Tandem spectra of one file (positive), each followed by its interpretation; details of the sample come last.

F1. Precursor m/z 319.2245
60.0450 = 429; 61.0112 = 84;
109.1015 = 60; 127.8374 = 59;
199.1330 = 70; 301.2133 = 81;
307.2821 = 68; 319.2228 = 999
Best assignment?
Small ions: 109.1015 C8H13+. RT = 317 s

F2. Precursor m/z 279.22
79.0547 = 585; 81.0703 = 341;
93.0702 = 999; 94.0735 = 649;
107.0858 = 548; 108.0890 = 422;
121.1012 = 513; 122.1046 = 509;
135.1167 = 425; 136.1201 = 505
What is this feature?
Small ions: 79.0547 C6H7+. RT = 318 s

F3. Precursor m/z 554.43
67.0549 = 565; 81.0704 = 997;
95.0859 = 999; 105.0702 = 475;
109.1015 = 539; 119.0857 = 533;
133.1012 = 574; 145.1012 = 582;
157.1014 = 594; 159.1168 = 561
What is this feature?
Small ions: 159.1168 C12H15+, 157.1014 C12H13+, 145.1012 C11H13+, 119.0857 C9H11+, 109.1015 C8H13+, 105.0702 C8H9+, 95.0859 C7H11+, 81.0704 C6H9+. RT = 319 s

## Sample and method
Species: Euphorbiaceae
Mass spectrometer: Q-Exactive Plus
Preparation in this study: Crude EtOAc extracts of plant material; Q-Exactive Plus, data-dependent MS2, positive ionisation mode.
Extract: ethyl acetate
Material: plant crude extract
Setting: New Caledonia
Method: Q-Exactive Plus, ddMS2, positive mode
Study: New Caledonian Euphorbiaceae part1
MassIVE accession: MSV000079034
